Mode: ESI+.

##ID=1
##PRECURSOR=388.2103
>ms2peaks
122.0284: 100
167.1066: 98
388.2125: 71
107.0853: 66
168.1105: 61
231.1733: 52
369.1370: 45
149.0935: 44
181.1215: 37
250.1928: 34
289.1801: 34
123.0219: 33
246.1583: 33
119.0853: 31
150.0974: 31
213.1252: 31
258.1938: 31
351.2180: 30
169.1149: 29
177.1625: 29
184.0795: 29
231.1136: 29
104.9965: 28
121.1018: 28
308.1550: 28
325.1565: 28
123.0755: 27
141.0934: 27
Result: C19H34NO5S+; most likely C19H33NO5S as [M+H]+. No structure assigned. A better scan would help confirm this. tR 3.8 min.
Annotated peaks: 388.2125 C19H34NO5S+ precursor | 308.1550 C13H26NO5S+ loss of C6H8 | 231.1733 C16H23O+ | 213.1252 C15H17O+ | 184.0795 C9H14NOS+ | 181.1215 C11H17O2+ | 177.1625 C13H21+ | 167.1066 C10H15O2+ | 122.0284 C3H8NO2S+ | 121.1018 C9H13+ | 119.0853 C9H11+ | 107.0853 C8H11+

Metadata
Sample origin: Homo sapiens
MS platform: maXis
Preparation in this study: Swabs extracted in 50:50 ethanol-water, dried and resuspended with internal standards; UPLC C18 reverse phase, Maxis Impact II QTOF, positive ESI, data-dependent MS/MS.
Sample: clinical group: healthy; time: Week 3; method: reverse phase C18, positive ESI, Maxis Impact II; material: skin swab, armpit
Title: Lululemon clothes study
